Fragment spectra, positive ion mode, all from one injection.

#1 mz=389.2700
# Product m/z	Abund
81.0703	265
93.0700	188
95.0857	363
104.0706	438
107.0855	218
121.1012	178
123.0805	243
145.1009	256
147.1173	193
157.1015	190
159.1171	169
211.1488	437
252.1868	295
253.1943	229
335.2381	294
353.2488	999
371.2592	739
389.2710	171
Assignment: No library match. No formula scored well. Neutral losses: H2O to 371.2592, 2 H2O to 353.2488, 3 H2O to 335.2381. Low-mass fragments fit 159.1171 C12H15+, 157.1015 C12H13+, 147.1173 C11H15+, 145.1009 C11H13+, 121.1012 C9H13+, 107.0855 C8H11+, 104.0706 C4H10NO2+, 95.0857 C7H11+, 93.0700 C7H9+, 81.0703 C6H9+. Retention 3.6 min.

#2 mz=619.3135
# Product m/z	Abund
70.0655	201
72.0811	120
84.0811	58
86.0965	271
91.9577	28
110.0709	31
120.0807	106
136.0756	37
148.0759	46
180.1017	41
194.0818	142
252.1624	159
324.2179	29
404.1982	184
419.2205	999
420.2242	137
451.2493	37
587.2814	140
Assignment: Best ion formula, uncertain: C34H43N4O7+. Retention 3.7 min.
Peak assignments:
- m/z 404.1982 C24H26N3O3+
- m/z 252.1624 C17H20N2+•
- m/z 194.0818 C10H12NO3+
- m/z 180.1017 C10H14NO2+
- m/z 148.0759 C9H10NO+
- m/z 120.0807 C8H10N+
- m/z 86.0965 C5H12N+
- m/z 84.0811 C5H10N+
- m/z 72.0811 C4H10N+
- m/z 70.0655 C4H8N+

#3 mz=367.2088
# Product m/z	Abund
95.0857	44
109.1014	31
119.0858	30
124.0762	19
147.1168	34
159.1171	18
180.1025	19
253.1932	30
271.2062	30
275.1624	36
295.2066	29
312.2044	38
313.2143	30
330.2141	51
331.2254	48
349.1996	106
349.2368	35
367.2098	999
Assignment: Best ion formula, uncertain: C18H32NaO6+. Retention 3.6 min.
Possible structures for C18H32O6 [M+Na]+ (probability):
- FA 18:2+4O, CCC(O)C1CC(O)C(C=CC(O)CCCCCCCC(=O)O)O1, p=14%
- other, p=86%
Peak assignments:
- m/z 367.2098 precursor
- m/z 349.1996 C18H30NaO5+ loss of H2O
- m/z 275.1624 C15H24NaO3+ loss of C3H8O3
- m/z 159.1171 C12H15+
- m/z 147.1168 C11H15+
- m/z 119.0858 C9H11+
- m/z 109.1014 C8H13+
- m/z 95.0857 C7H11+

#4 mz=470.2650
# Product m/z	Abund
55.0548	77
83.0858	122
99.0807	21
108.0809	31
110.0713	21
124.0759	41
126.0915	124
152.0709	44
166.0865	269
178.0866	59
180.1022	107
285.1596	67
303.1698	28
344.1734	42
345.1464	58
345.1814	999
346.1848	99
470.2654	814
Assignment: Best ion formula, uncertain: C26H36N3O5+. May be an in-source fragment. Retention 3.6 min.
Peak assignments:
- m/z 470.2654 precursor
- m/z 345.1814 C19H25N2O4+
- m/z 345.1464 C18H21N2O5+
- m/z 285.1596 C17H21N2O2+
- m/z 180.1022 C10H14NO2+
- m/z 178.0866 C10H12NO2+
- m/z 166.0865 C9H12NO2+
- m/z 152.0709 C8H10NO2+
- m/z 126.0915 C7H12NO+
- m/z 124.0759 C7H10NO+
- m/z 83.0858 C6H11+
- m/z 55.0548 C4H7+

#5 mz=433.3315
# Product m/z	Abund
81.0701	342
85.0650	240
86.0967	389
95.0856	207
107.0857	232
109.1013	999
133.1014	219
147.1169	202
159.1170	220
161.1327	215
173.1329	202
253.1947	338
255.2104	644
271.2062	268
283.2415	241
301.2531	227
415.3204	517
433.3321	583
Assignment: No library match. No formula scored well. Neutral losses: H2O to 415.3204. Low-mass fragments fit 173.1329 C13H17+, 161.1327 C12H17+, 159.1170 C12H15+, 147.1169 C11H15+, 133.1014 C10H13+, 109.1013 C8H13+, 107.0857 C8H11+, 95.0856 C7H11+, 86.0967 C5H12N+, 85.0650 C5H9O+, 81.0701 C6H9+. Retention 3.7 min.

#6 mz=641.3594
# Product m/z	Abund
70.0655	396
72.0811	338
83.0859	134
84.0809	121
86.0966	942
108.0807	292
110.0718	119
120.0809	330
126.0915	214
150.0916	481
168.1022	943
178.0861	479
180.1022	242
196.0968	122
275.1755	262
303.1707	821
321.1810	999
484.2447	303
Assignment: The ion at 321.1810 would be the monomer if this is a proton-bound dimer. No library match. Tentative formulas, best first: C39H49N2O6+ (92% of fragment height). Low-mass fragments fit 150.0916 C9H12NO+, 126.0915 C7H12NO+, 120.0809 C8H10N+, 108.0807 C7H10N+, 86.0966 C5H12N+, 84.0809 C5H10N+, 83.0859 C6H11+, 72.0811 C4H10N+, 70.0655 C4H8N+. Retention 3.7 min.

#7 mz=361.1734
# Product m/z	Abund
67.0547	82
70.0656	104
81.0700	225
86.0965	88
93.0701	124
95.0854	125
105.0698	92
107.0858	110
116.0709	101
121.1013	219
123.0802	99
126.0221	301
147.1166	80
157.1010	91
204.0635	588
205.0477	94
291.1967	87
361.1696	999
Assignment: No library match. No formula scored well. Low-mass fragments fit 157.1010 C12H13+, 147.1166 C11H15+, 121.1013 C9H13+, 116.0709 C5H10NO2+, 107.0858 C8H11+, 105.0698 C8H9+, 95.0854 C7H11+, 93.0701 C7H9+, 86.0965 C5H12N+, 81.0700 C6H9+, 70.0656 C4H8N+, 67.0547 C5H7+. Retention 3.7 min.

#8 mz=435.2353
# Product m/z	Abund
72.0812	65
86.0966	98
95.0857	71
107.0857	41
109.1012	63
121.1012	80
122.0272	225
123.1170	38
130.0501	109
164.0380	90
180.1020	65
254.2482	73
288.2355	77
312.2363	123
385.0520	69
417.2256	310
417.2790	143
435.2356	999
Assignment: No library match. No formula scored well. Neutral losses: H2O to 417.2256. Low-mass fragments fit 130.0501 C5H8NO3+, 123.1170 C9H15+, 121.1012 C9H13+, 109.1012 C8H13+, 107.0857 C8H11+, 95.0857 C7H11+, 86.0966 C5H12N+, 72.0812 C4H10N+. Retention 3.6 min.

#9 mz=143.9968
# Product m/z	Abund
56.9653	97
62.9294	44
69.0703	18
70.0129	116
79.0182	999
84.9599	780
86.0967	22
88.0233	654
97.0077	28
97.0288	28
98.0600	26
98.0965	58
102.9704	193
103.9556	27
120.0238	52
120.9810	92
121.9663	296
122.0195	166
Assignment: Reads as inorganic or metal-containing ion. A better scan would help confirm this. Retention 3.6 min.

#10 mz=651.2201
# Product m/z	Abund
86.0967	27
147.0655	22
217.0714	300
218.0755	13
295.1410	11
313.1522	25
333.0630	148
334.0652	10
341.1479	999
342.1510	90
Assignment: Best ion formula, uncertain: C36H36NaO10+. This ion alone may not settle the call. Retention 3.6 min.

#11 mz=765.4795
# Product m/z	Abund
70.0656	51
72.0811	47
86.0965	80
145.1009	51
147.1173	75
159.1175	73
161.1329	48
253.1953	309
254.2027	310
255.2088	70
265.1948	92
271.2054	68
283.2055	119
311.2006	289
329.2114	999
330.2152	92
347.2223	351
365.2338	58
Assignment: Best ion formula, uncertain: C42H69O12+. Retention 3.6 min.
Possible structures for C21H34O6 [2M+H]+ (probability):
- CC12CCC(O)CC1CCC1C2C(O)CC2(C)C1CCC2(O)C(O)C(=O)O, p=30%
- other, p=70%
Peak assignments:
- m/z 365.2338 C21H33O5+
- m/z 347.2223 C21H31O4+
- m/z 329.2114 C21H29O3+
- m/z 311.2006 C21H27O2+
- m/z 283.2055 C20H27O+
- m/z 271.2054 C19H27O+
- m/z 265.1948 C20H25+
- m/z 254.2027 C19H26+•
- m/z 253.1953 C19H25+
- m/z 161.1329 C12H17+
- m/z 159.1175 C12H15+
- m/z 147.1173 C11H15+
- m/z 145.1009 C11H13+

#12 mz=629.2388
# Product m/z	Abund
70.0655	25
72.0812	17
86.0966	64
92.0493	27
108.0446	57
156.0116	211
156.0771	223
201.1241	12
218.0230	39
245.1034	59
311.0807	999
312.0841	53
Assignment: Best ion formula, uncertain: C36H37O10+. This ion alone may not settle the call. Much of the strong signal is not assigned to this ion. Retention 3.6 min.

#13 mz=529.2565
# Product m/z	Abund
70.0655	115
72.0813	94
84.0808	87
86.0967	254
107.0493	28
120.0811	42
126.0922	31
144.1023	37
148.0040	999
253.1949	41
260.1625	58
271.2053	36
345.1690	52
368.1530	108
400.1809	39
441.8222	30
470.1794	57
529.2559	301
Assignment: Best ion formula, uncertain: C23H42N2NaO8S+. This ion alone may not settle the call. Retention 3.7 min.
Peak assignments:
- m/z 529.2559 precursor
- m/z 260.1625 C14H23NNaO2+
- m/z 253.1949 C19H25+
- m/z 120.0811 C8H10N+
- m/z 86.0967 C5H12N+
- m/z 84.0808 C5H10N+
- m/z 72.0813 C4H10N+
- m/z 70.0655 C4H8N+

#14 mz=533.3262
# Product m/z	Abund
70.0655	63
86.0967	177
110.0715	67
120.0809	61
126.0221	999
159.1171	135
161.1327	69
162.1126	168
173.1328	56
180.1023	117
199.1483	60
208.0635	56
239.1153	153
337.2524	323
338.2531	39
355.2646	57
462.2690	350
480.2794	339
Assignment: [M+NH4]+ of C26H45NO7S; a weak lead is taurohyocholic acid, CC(CCC(=O)NCCS(=O)(=O)O)C1CCC2C3C(O)C(O)C4CC(O)CCC4(C)C3CCC12C or something close to it. Class: Steroids and steroid derivatives. Retention 3.7 min.
Possible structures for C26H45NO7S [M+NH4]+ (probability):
- taurohyocholic acid, CC(CCC(=O)NCCS(=O)(=O)O)C1CCC2C3C(O)C(O)C4CC(O)CCC4(C)C3CCC12C, p=18%
- CC(CCC(=O)NCCS(=O)(=O)O)C1CCC2C3(O)CCC4CC(O)CCC4(C)C3CC(O)C12C, p=9%
- other, p=73%
Peak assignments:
- m/z 480.2794 C26H42NO5S+ loss of 2 H2O + NH3
- m/z 462.2690 C26H40NO4S+ loss of H9NO3
- m/z 355.2646 C24H35O2+
- m/z 239.1153 C12H17NO4+•
- m/z 208.0635 C7H14NO4S+
- m/z 199.1483 C15H19+
- m/z 180.1023 C10H14NO2+
- m/z 173.1328 C13H17+
- m/z 162.1126 C7H16NO3+
- m/z 161.1327 C12H17+
- m/z 159.1171 C12H15+
- m/z 126.0221 C2H8NO3S+
- m/z 120.0809 C8H10N+
- m/z 86.0967 C5H12N+
- m/z 70.0655 C4H8N+

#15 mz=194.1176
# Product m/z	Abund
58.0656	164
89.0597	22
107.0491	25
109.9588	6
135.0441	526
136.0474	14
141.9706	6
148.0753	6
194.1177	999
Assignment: [M]+ of C11H16NO2; best candidate, uncertain: (4-carboxyphenyl)methyl-trimethylazanium, C[N+](C)(C)Cc1ccc(C(=O)O)cc1. Retention 3.7 min.
Possible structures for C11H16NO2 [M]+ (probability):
- (4-carboxyphenyl)methyl-trimethylazanium, C[N+](C)(C)Cc1ccc(C(=O)O)cc1, p=58%
- (3-carboxyphenyl)methyl-trimethylazanium, C[N+](C)(C)Cc1cccc(C(=O)O)c1, p=6%
- other, p=36%
Peak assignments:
- m/z 194.1177 precursor
- m/z 135.0441 C8H7O2+ loss of C3H9N
- m/z 107.0491 C7H7O+ loss of C4H9NO
- m/z 58.0656 C3H8N+

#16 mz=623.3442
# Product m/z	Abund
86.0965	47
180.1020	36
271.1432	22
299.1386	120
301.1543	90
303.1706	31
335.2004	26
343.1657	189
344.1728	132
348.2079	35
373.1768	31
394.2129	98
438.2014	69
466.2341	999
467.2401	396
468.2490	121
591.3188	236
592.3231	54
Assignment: Best ion formula, uncertain: C34H47N4O7+. Retention 3.7 min.
Peak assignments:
- m/z 591.3188 C33H43N4O6+ loss of CH4O
- m/z 468.2490 C26H34N3O5+
- m/z 466.2341 C26H32N3O5+
- m/z 438.2014 C24H28N3O5+
- m/z 394.2129 C23H28N3O3+
- m/z 344.1728 C19H24N2O4+•
- m/z 343.1657 C19H23N2O4+
- m/z 301.1543 C17H21N2O3+
- m/z 299.1386 C17H19N2O3+
- m/z 86.0965 C5H12N+

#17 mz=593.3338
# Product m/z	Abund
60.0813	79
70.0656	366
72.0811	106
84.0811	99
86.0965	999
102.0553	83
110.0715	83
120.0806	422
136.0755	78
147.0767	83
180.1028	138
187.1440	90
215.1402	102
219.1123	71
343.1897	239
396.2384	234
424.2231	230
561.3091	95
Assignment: Best ion formula, uncertain: C33H45N4O6+. Class: Tetrapyrroles and derivatives. A better scan would help confirm this. Retention 3.6 min.
Possible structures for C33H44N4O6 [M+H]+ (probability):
- CCC1=C(C)C(Cc2[nH]c(C=C3N=C(CC4NC(=O)C(C)C4CC)C(C)=C3CCC(=O)O)c(CCC(=O)O)c2C)NC1=O (in silico), p=11%
- other, p=89%
Peak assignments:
- m/z 561.3091 C32H41N4O5+ loss of CH4O
- m/z 424.2231 C24H30N3O4+
- m/z 396.2384 C21H34NO6+
- m/z 343.1897 C21H27O4+
- m/z 219.1123 C12H15N2O2+
- m/z 215.1402 C10H19N2O3+
- m/z 187.1440 C9H19N2O2+
- m/z 180.1028 C10H14NO2+
- m/z 147.0767 C5H11N2O3+
- m/z 136.0755 C8H10NO+
- m/z 120.0806 C8H10N+
- m/z 110.0715 C5H8N3+
- m/z 102.0553 C4H8NO2+
- m/z 86.0965 C5H12N+
- m/z 84.0811 C5H10N+
- m/z 72.0811 C4H10N+
- m/z 70.0656 C4H8N+
- m/z 60.0813 C3H10N+

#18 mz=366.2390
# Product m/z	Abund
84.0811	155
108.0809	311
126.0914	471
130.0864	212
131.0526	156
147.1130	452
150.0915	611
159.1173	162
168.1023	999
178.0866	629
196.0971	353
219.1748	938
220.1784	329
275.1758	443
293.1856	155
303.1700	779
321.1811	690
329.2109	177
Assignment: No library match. Tentative formulas, best first: C19H32N3O4+ (94% of fragment height). If right, neutral C19H31N3O4, [M+H]+. If C19H32N3O4+: fragments: 321.1811 C17H25N2O4+, 303.1700 C17H23N2O3+, 293.1856 C16H25N2O3+, 275.1758 C16H23N2O2+, 219.1748 C15H23O+, 196.0971 C10H14NO3+, 178.0866 C10H12NO2+, 168.1023 C9H14NO2+, 159.1173 C12H15+, 150.0915 C9H12NO+, 147.1130 C6H15N2O2+, 130.0864 C6H12NO2+, 126.0914 C7H12NO+, 108.0809 C7H10N+, 84.0811 C5H10N+. Neutral losses: C2H7N to 321.1811, C3H9NO2 to 275.1758. Retention 3.6 min.

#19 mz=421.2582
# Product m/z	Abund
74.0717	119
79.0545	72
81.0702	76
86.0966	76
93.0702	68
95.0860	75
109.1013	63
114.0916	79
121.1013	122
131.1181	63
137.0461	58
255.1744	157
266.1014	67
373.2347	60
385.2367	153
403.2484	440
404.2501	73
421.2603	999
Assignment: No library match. No formula scored well. Neutral losses: H2O to 403.2484, 2 H2O to 385.2367. Low-mass fragments fit 131.1181 C6H15N2O+, 121.1013 C9H13+, 114.0916 C6H12NO+, 109.1013 C8H13+, 95.0860 C7H11+, 93.0702 C7H9+, 86.0966 C5H12N+, 81.0702 C6H9+, 79.0545 C6H7+, 74.0717 C2H8N3+. Retention 3.7 min.

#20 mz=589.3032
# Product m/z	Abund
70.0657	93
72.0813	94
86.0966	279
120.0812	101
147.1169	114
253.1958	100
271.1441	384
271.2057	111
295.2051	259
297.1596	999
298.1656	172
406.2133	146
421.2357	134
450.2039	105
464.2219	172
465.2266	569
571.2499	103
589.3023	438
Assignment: Best ion formula, uncertain: C33H41N4O6+. Retention 3.6 min.
Possible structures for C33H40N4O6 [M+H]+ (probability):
- C=CC1=C(C)C(CC2=NC(=Cc3[nH]c(CC4NC(=O)C(C)=C4CC)c(C)c3CCC(=O)O)C(CCC(=O)O)=C2C)NC1=O, p=14%
- other, p=86%
Peak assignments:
- m/z 589.3023 precursor
- m/z 465.2266 C28H33O6+
- m/z 464.2219 C31H30NO3+
- m/z 450.2039 C25H28N3O5+
- m/z 406.2133 C24H28N3O3+
- m/z 297.1596 C18H21N2O2+
- m/z 295.2051 C21H27O+
- m/z 271.2057 C19H27O+
- m/z 271.1441 C16H19N2O2+
- m/z 253.1958 C19H25+
- m/z 147.1169 C11H15+
- m/z 120.0812 C8H10N+
- m/z 86.0966 C5H12N+
- m/z 72.0813 C4H10N+
- m/z 70.0657 C4H8N+

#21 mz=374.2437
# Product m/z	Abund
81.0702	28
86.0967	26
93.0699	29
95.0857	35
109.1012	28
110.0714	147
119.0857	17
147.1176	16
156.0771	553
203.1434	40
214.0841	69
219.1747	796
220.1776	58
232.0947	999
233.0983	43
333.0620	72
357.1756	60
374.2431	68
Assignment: C21H32N3O3+; most likely C21H31N3O3 as [M+H]+. No structure assigned. A better scan would help confirm this. Retention 3.7 min.
Possible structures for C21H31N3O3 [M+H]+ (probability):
- CC(C)(C)c1cc(CNC(Cc2cnc[nH]2)C(=O)O)cc(C(C)(C)C)c1O (in silico), p=18%
- other, p=82%
Peak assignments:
- m/z 374.2431 precursor
- m/z 219.1747 C15H23O+
- m/z 203.1434 C14H19O+
- m/z 156.0771 C6H10N3O2+
- m/z 110.0714 C5H8N3+

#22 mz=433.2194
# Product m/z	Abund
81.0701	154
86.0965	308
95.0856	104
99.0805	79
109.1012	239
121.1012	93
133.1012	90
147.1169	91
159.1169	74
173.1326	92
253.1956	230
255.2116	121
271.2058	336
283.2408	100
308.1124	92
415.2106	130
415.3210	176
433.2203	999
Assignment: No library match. Tentative formulas, best first: C20H37N2O4S2+ (86% of fragment height). Neutral losses: H2O to 415.2106. Low-mass fragments fit 173.1326 C13H17+, 159.1169 C12H15+, 147.1169 C11H15+, 133.1012 C10H13+, 121.1012 C9H13+, 109.1012 C8H13+, 95.0856 C7H11+, 86.0965 C5H12N+, 81.0701 C6H9+. Retention 3.7 min.

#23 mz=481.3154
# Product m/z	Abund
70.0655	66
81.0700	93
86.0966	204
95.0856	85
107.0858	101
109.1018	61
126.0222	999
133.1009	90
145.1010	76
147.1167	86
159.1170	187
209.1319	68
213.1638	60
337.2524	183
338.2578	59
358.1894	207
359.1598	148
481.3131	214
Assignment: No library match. No formula scored well. Low-mass fragments fit 159.1170 C12H15+, 147.1167 C11H15+, 145.1010 C11H13+, 133.1009 C10H13+, 109.1018 C8H13+, 107.0858 C8H11+, 95.0856 C7H11+, 86.0966 C5H12N+, 81.0700 C6H9+, 70.0655 C4H8N+. Retention 3.7 min.

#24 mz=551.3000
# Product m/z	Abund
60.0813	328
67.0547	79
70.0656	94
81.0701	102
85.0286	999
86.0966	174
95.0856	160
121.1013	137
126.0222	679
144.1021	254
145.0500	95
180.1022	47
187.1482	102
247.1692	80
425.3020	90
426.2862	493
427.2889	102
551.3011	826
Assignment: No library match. Tentative formulas, best first: C25H47N2O9S+ (100% of fragment height). Low-mass fragments fit 144.1021 C7H14NO2+, 121.1013 C9H13+, 95.0856 C7H11+, 86.0966 C5H12N+, 85.0286 C4H5O2+, 81.0701 C6H9+, 70.0656 C4H8N+, 67.0547 C5H7+, 60.0813 C3H10N+. Retention 3.6 min.

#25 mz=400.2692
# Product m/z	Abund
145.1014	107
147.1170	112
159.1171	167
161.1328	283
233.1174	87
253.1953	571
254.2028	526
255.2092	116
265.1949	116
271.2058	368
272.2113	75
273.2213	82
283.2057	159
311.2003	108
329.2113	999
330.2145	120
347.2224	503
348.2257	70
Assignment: [M+NH4]+ of C21H34O6; a weak lead is CC12CCC(O)CC1CCC1C2C(O)CC2(C)C1CCC2(O)C(O)C(=O)O or something close to it. Class: Steroids and steroid derivatives. Retention 3.6 min.
Possible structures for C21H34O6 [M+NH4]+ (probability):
- CC12CCC(O)CC1CCC1C2C(O)CC2(C)C1CCC2(O)C(O)C(=O)O, p=25%
- other, p=75%
Peak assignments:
- m/z 347.2224 C21H31O4+ loss of 2 H2O + NH3
- m/z 329.2113 C21H29O3+ loss of H9NO3
- m/z 311.2003 C21H27O2+ loss of H11NO4
- m/z 283.2057 C20H27O+
- m/z 273.2213 C19H29O+
- m/z 271.2058 C19H27O+
- m/z 265.1949 C20H25+
- m/z 254.2028 C19H26+•
- m/z 253.1953 C19H25+
- m/z 161.1328 C12H17+
- m/z 159.1171 C12H15+
- m/z 147.1170 C11H15+
- m/z 145.1014 C11H13+
